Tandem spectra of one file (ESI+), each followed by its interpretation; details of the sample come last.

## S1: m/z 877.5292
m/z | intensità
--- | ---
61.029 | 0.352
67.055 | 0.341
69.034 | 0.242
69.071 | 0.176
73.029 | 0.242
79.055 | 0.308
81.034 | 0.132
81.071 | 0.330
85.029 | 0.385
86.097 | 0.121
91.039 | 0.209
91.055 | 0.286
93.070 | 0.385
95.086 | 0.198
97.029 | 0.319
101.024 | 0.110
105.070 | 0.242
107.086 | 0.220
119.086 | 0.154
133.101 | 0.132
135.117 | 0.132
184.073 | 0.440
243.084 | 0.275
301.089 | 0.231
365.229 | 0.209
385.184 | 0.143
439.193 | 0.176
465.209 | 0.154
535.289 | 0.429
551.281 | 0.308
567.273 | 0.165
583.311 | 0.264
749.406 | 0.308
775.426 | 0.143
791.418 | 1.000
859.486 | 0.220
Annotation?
By mass alone: 135.117 C10H15+, 133.101 C10H13+, 119.086 C9H11+, 107.086 C8H11+, 105.070 C8H9+, 97.029 C5H5O2+, 95.086 C7H11+, 93.070 C7H9+, 91.055 C7H7+, 91.039 C3H7O3+, 86.097 C5H12N+, 85.029 C4H5O2+. Possible markers: 91.055 (benzyl or tropylium). Formula: undetermined. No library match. Energy setting: 27.5.

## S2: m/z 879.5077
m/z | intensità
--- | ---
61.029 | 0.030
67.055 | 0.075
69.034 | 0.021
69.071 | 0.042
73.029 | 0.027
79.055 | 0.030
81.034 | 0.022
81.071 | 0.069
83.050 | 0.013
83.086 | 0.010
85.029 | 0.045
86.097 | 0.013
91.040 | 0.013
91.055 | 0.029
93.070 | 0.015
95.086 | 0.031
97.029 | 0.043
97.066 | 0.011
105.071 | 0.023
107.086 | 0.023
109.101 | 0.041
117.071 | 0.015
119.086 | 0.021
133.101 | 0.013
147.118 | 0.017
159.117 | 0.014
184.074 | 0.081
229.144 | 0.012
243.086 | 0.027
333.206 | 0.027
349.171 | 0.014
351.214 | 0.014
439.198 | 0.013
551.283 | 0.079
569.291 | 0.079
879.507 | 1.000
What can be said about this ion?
By mass alone: 159.117 C12H15+, 133.101 C10H13+, 119.086 C9H11+, 109.101 C8H13+, 107.086 C8H11+, 95.086 C7H11+, 93.070 C7H9+, 86.097 C5H12N+, 85.029 C4H5O2+. Formula: undetermined. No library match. Energy setting: 27.5.

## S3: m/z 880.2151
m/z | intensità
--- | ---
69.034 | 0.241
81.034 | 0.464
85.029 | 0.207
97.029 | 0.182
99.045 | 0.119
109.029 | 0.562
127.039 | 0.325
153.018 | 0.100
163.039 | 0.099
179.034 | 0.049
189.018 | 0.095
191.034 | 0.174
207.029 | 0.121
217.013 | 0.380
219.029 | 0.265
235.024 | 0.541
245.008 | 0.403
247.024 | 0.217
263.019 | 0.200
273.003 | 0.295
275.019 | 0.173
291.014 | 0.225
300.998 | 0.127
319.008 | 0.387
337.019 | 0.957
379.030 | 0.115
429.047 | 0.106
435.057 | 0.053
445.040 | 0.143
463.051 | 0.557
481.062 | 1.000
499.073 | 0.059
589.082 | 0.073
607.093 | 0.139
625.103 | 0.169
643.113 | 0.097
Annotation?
By mass alone: 127.039 C6H7O3+, 109.029 C6H5O2+, 97.029 C5H5O2+. Formula: undetermined. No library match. Energy setting: 27.5.

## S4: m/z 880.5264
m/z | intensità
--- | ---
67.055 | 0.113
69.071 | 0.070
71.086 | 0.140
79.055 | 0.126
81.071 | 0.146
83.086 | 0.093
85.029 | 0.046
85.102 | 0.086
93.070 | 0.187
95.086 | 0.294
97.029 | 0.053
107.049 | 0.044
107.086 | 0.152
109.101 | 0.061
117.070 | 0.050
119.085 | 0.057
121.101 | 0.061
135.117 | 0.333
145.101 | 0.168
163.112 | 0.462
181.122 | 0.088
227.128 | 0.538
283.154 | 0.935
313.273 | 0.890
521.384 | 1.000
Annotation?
Ion C43H78NO17+, likely [M+NH4]+ of C43H74O17; structure open. Energy setting: 27.5.
Assigned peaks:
521.384 = C31H53O6+
313.273 = C19H37O3+
283.154 = C15H23O5+
227.128 = C12H19O4+
181.122 = C11H17O2+
163.112 = C11H15O+
145.101 = C11H13+
135.117 = C10H15+
121.101 = C9H13+
119.085 = C9H11+
117.070 = C9H9+
109.101 = C8H13+
107.086 = C8H11+
107.049 = C7H7O+
97.029 = C5H5O2+
95.086 = C7H11+
93.070 = C7H9+
85.102 = C6H13+
85.029 = C4H5O2+
83.086 = C6H11+
81.071 = C6H9+
79.055 = C6H7+
71.086 = C5H11+
69.071 = C5H9+
67.055 = C5H7+

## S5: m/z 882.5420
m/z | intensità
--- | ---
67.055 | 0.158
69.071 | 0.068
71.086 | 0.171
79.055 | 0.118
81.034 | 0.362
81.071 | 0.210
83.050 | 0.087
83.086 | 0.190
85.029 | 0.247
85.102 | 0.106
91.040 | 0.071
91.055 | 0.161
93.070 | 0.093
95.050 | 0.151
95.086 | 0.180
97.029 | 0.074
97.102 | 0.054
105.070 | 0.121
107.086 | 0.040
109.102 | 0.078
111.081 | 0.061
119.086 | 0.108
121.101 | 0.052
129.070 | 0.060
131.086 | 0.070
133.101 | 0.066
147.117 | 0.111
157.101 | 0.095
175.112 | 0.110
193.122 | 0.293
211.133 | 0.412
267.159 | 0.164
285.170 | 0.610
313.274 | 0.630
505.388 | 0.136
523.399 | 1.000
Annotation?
Ion C43H80NO17+, likely [M+NH4]+ of C43H76O17; structure open. Energy setting: 27.5.
Assigned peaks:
523.399 = C31H55O6+
505.388 = C31H53O5+
313.274 = C19H37O3+
285.170 = C15H25O5+
267.159 = C15H23O4+
211.133 = C12H19O3+
193.122 = C12H17O2+
175.112 = C12H15O+
157.101 = C12H13+
147.117 = C11H15+
133.101 = C10H13+
131.086 = C10H11+
129.070 = C10H9+
121.101 = C9H13+
119.086 = C9H11+
111.081 = C7H11O+
109.102 = C8H13+
107.086 = C8H11+
105.070 = C8H9+
97.102 = C7H13+
97.029 = C5H5O2+
95.086 = C7H11+
95.050 = C6H7O+
93.070 = C7H9+
91.055 = C7H7+
91.040 = C3H7O3+
85.102 = C6H13+
85.029 = C4H5O2+
83.086 = C6H11+
83.050 = C5H7O+
81.071 = C6H9+
81.034 = C5H5O+
79.055 = C6H7+
71.086 = C5H11+
69.071 = C5H9+
67.055 = C5H7+

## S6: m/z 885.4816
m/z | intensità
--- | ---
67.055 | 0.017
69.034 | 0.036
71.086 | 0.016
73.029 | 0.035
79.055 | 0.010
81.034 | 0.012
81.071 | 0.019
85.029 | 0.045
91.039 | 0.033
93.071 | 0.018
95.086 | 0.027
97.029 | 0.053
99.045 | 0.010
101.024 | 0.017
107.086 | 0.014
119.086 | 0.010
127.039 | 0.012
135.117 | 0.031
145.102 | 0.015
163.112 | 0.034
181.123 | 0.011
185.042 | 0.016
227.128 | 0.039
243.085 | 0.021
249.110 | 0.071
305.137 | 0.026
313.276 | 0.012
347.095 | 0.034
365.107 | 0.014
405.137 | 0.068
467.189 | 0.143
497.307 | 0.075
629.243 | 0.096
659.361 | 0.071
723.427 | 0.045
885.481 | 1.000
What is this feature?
Ion C43H74NaO17+, likely [M+Na]+ of C43H74O17; structure open. Energy setting: 27.5.
Assigned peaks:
885.481 = precursor
723.427 = C37H64NaO12+ (loss of C6H10O5)
659.361 = C31H56NaO13+
629.243 = C27H42NaO15+
497.307 = C25H46NaO8+
467.189 = C21H32NaO10+
405.137 = C15H26NaO11+
365.107 = C14H21O11+
347.095 = C12H20NaO10+
305.137 = C15H22NaO5+
249.110 = C12H18NaO4+
243.085 = C9H16NaO6+
227.128 = C12H19O4+
185.042 = C6H10NaO5+
181.123 = C11H17O2+
163.112 = C11H15O+
145.102 = C11H13+
135.117 = C10H15+
127.039 = C6H7O3+
119.086 = C9H11+
107.086 = C8H11+
101.024 = C4H5O3+
99.045 = C5H7O2+
97.029 = C5H5O2+
95.086 = C7H11+
93.071 = C7H9+
91.039 = C3H7O3+
85.029 = C4H5O2+
81.071 = C6H9+
81.034 = C5H5O+
79.055 = C6H7+
73.029 = C3H5O2+
71.086 = C5H11+
69.034 = C4H5O+
67.055 = C5H7+

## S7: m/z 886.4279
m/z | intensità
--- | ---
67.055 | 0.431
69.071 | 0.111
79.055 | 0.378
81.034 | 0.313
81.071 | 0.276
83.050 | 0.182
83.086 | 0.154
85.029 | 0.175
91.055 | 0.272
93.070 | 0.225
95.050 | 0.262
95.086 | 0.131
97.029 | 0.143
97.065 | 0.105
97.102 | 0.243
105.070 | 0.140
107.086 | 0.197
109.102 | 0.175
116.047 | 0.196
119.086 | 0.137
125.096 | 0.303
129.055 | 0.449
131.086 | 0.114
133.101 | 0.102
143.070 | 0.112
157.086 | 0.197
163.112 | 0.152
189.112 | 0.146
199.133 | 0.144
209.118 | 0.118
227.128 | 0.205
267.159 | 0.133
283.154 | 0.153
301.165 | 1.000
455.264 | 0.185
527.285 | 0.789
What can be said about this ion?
Ion formula probably C39H68NO21+. Energy setting: 27.5.
Assigned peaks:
527.285 = C27H43O10+
455.264 = C24H39O8+
301.165 = C15H25O6+
283.154 = C15H23O5+
267.159 = C15H23O4+
227.128 = C12H19O4+
209.118 = C12H17O3+
199.133 = C11H19O3+
189.112 = C9H17O4+
163.112 = C11H15O+
157.086 = C8H13O3+
143.070 = C7H11O3+
133.101 = C10H13+
131.086 = C10H11+
129.055 = C6H9O3+
125.096 = C8H13O+
119.086 = C9H11+
109.102 = C8H13+
107.086 = C8H11+
105.070 = C8H9+
97.102 = C7H13+
97.065 = C6H9O+
97.029 = C5H5O2+
95.086 = C7H11+
95.050 = C6H7O+
93.070 = C7H9+
91.055 = C7H7+
85.029 = C4H5O2+
83.086 = C6H11+
83.050 = C5H7O+
81.071 = C6H9+
81.034 = C5H5O+
79.055 = C6H7+
69.071 = C5H9+
67.055 = C5H7+

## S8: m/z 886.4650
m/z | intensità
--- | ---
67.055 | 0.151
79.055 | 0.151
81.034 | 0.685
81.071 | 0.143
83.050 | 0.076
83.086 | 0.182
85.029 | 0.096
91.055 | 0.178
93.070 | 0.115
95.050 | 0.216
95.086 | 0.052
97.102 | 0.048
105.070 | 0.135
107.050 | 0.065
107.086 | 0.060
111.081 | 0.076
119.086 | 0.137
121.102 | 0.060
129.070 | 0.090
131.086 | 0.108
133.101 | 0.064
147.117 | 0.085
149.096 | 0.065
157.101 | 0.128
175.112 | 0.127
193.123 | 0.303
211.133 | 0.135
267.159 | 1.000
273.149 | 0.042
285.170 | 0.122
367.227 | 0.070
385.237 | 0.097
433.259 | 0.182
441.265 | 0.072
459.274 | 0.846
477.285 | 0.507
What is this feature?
By mass alone: 157.101 C12H13+, 149.096 C10H13O+, 147.117 C11H15+, 133.101 C10H13+, 131.086 C10H11+, 129.070 C10H9+, 121.102 C9H13+, 119.086 C9H11+, 111.081 C7H11O+, 107.086 C8H11+, 107.050 C7H7O+, 105.070 C8H9+, 95.086 C7H11+, 95.050 C6H7O+, 93.070 C7H9+, 91.055 C7H7+. Possible markers: 91.055 (benzyl or tropylium). Formula: undetermined. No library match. Energy setting: 27.5.

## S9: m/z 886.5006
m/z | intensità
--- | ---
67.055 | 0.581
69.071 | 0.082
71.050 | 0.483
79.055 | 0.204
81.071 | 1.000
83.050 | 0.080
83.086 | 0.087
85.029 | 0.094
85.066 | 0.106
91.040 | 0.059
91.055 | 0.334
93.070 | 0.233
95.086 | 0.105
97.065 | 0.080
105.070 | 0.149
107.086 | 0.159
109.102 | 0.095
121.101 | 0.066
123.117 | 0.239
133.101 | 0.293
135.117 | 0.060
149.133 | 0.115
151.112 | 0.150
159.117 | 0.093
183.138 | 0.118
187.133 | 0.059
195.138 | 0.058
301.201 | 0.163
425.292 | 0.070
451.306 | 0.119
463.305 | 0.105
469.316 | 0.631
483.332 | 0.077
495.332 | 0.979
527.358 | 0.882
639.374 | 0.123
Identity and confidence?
By mass alone: 159.117 C12H15+, 151.112 C10H15O+, 149.133 C11H17+, 135.117 C10H15+, 133.101 C10H13+, 123.117 C9H15+, 121.101 C9H13+, 109.102 C8H13+, 107.086 C8H11+, 105.070 C8H9+, 97.065 C6H9O+, 95.086 C7H11+, 93.070 C7H9+, 91.055 C7H7+, 83.050 C5H7O+. Possible markers: 91.055 (benzyl or tropylium). Formula: undetermined. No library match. Energy setting: 27.5.

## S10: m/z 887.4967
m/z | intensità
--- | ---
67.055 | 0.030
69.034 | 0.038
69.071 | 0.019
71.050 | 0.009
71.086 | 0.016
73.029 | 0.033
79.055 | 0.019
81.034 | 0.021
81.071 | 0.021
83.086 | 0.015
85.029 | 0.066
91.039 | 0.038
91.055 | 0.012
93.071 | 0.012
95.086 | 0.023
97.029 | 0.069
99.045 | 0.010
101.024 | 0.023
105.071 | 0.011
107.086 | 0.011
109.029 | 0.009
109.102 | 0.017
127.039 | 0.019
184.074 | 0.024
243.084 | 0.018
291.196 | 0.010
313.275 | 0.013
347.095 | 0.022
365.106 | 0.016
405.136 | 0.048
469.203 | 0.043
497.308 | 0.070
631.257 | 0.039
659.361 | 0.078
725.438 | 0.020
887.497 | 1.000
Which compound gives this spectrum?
By mass alone: 127.039 C6H7O3+, 109.102 C8H13+, 107.086 C8H11+, 101.024 C4H5O3+, 97.029 C5H5O2+, 95.086 C7H11+, 91.039 C3H7O3+. Formula: undetermined. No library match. Energy setting: 27.5.

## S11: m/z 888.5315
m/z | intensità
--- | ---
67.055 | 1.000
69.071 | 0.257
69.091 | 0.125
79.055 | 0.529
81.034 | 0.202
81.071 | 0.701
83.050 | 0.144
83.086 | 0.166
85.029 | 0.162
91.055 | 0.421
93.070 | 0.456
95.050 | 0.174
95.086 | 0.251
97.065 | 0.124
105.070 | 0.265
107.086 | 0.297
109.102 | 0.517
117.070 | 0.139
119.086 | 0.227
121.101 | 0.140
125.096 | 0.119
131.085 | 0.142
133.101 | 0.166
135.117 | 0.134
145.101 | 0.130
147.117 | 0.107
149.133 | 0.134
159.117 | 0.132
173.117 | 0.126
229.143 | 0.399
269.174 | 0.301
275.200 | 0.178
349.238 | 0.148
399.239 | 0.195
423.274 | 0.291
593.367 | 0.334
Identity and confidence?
By mass alone: 173.117 C9H17O3+, 159.117 C12H15+, 149.133 C11H17+, 147.117 C11H15+, 145.101 C11H13+, 135.117 C10H15+, 133.101 C10H13+, 131.085 C10H11+, 125.096 C8H13O+, 121.101 C9H13+, 119.086 C9H11+, 117.070 C9H9+, 109.102 C8H13+, 107.086 C8H11+, 105.070 C8H9+, 97.065 C6H9O+, 95.086 C7H11+, 95.050 C6H7O+, 93.070 C7H9+, 91.055 C7H7+, 85.029 C4H5O2+, 83.050 C5H7O+, 81.034 C5H5O+. Possible markers: 91.055 (benzyl or tropylium). Formula: undetermined. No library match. Energy setting: 27.5.

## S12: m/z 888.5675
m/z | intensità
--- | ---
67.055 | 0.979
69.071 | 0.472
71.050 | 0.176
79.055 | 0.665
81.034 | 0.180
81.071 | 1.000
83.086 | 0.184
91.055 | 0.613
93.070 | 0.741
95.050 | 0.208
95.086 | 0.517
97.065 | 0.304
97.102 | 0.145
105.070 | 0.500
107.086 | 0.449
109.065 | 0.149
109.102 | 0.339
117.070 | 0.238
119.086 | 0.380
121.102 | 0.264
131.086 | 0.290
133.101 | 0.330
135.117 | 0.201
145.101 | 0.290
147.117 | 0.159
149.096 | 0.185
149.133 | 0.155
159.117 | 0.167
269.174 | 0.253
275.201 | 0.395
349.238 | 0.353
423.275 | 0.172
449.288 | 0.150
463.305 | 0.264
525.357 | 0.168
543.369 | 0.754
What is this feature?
By mass alone: 159.117 C12H15+, 149.133 C11H17+, 149.096 C10H13O+, 147.117 C11H15+, 145.101 C11H13+, 135.117 C10H15+, 133.101 C10H13+, 131.086 C10H11+, 121.102 C9H13+, 119.086 C9H11+, 117.070 C9H9+, 109.102 C8H13+, 109.065 C7H9O+, 107.086 C8H11+, 105.070 C8H9+, 97.102 C7H13+, 97.065 C6H9O+, 95.086 C7H11+, 95.050 C6H7O+, 93.070 C7H9+, 91.055 C7H7+. Possible markers: 91.055 (benzyl or tropylium). Formula: undetermined. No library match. Energy setting: 27.5.

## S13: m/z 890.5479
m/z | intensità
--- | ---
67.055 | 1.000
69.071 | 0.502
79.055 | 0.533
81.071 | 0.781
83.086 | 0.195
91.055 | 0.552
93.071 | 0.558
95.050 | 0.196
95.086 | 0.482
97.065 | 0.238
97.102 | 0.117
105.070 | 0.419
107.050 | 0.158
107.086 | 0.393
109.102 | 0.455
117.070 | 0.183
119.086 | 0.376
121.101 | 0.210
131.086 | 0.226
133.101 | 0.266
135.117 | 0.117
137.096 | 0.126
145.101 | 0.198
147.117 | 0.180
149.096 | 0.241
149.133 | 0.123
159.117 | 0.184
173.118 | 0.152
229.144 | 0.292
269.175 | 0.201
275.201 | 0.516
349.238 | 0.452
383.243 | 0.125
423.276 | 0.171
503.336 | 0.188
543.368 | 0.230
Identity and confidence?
Ion formula probably C45H80NO16+. Energy setting: 27.5.
Assigned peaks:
503.336 = C30H47O6+
423.276 = C24H39O6+
383.243 = C21H35O6+
349.238 = C21H33O4+
275.201 = C18H27O2+
269.175 = C15H25O4+
229.144 = C12H21O4+
173.118 = C9H17O3+
159.117 = C12H15+
149.133 = C11H17+
149.096 = C10H13O+
147.117 = C11H15+
145.101 = C11H13+
137.096 = C9H13O+
135.117 = C10H15+
133.101 = C10H13+
131.086 = C10H11+
121.101 = C9H13+
119.086 = C9H11+
117.070 = C9H9+
109.102 = C8H13+
107.086 = C8H11+
107.050 = C7H7O+
105.070 = C8H9+
97.102 = C7H13+
97.065 = C6H9O+
95.086 = C7H11+
95.050 = C6H7O+
93.071 = C7H9+
91.055 = C7H7+
83.086 = C6H11+
81.071 = C6H9+
79.055 = C6H7+
69.071 = C5H9+
67.055 = C5H7+

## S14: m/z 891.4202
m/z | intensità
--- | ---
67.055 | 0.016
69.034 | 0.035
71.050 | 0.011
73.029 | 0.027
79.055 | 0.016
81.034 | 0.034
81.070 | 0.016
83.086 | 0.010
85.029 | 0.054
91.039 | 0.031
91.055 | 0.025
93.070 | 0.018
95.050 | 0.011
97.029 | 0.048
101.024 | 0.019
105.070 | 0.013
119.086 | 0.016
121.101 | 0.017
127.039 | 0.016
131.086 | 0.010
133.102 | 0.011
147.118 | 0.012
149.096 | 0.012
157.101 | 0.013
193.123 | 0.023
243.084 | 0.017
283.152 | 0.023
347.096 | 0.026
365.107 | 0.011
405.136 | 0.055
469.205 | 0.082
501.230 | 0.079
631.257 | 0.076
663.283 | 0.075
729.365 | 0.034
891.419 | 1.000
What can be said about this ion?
Neutral losses: C6H10O5 to 729.365. By mass alone: 157.101 C12H13+, 149.096 C10H13O+, 133.102 C10H13+, 127.039 C6H7O3+, 121.101 C9H13+, 119.086 C9H11+, 105.070 C8H9+, 101.024 C4H5O3+, 97.029 C5H5O2+, 93.070 C7H9+, 91.039 C3H7O3+, 81.070 C6H9+. Formula: undetermined. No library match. Energy setting: 27.5.

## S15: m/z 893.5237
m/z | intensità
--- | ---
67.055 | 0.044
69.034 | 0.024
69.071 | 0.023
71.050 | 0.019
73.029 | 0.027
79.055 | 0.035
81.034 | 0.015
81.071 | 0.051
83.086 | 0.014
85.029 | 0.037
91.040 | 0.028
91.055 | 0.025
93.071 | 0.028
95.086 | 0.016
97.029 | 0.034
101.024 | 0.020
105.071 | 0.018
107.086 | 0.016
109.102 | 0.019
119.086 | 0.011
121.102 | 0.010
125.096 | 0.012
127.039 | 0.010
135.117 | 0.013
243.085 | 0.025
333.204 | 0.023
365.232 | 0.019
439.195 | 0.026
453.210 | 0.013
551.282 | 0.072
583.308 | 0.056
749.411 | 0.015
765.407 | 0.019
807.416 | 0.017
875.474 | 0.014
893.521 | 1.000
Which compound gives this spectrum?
Ion C46H78NaO15+, likely [M+Na]+ of C46H78O15; structure open. Energy setting: 27.5.
Assigned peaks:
893.521 = precursor
807.416 = C40H64NaO15+ (loss of C6H14)
749.411 = C38H62NaO13+ (loss of C8H16O2)
583.308 = C28H48NaO11+
551.282 = C27H44NaO10+
365.232 = C21H33O5+
333.204 = C18H30NaO4+
243.085 = C9H16NaO6+
135.117 = C10H15+
127.039 = C6H7O3+
125.096 = C8H13O+
121.102 = C9H13+
119.086 = C9H11+
109.102 = C8H13+
107.086 = C8H11+
105.071 = C8H9+
101.024 = C4H5O3+
97.029 = C5H5O2+
95.086 = C7H11+
93.071 = C7H9+
91.055 = C7H7+
91.040 = C3H7O3+
85.029 = C4H5O2+
83.086 = C6H11+
81.071 = C6H9+
81.034 = C5H5O+
79.055 = C6H7+
73.029 = C3H5O2+
69.071 = C5H9+
69.034 = C4H5O+
67.055 = C5H7+

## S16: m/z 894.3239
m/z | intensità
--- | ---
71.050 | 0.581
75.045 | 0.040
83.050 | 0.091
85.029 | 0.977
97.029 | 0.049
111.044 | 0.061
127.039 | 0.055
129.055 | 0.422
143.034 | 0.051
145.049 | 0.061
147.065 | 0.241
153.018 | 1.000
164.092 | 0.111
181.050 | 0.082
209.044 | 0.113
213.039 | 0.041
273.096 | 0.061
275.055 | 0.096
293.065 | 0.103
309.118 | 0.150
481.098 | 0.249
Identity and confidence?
Ion formula probably C38H56NO23+. Energy setting: 27.5.
Assigned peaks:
481.098 = C21H21O13+
309.118 = C12H21O9+
293.065 = C14H13O7+
275.055 = C14H11O6+
273.096 = C12H17O7+
213.039 = C9H9O6+
209.044 = C10H9O5+
181.050 = C9H9O4+
164.092 = C6H14NO4+
153.018 = C7H5O4+
147.065 = C6H11O4+
145.049 = C6H9O4+
143.034 = C6H7O4+
129.055 = C6H9O3+
127.039 = C6H7O3+
111.044 = C6H7O2+
97.029 = C5H5O2+
85.029 = C4H5O2+
83.050 = C5H7O+
75.045 = C3H7O2+
71.050 = C4H7O+

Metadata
Study organism: Bergenia purpurascens
MS platform: Q Exactive
Data set: Reference metabolome of Bergenia purpurascens, several tissues, redundant spectra removed
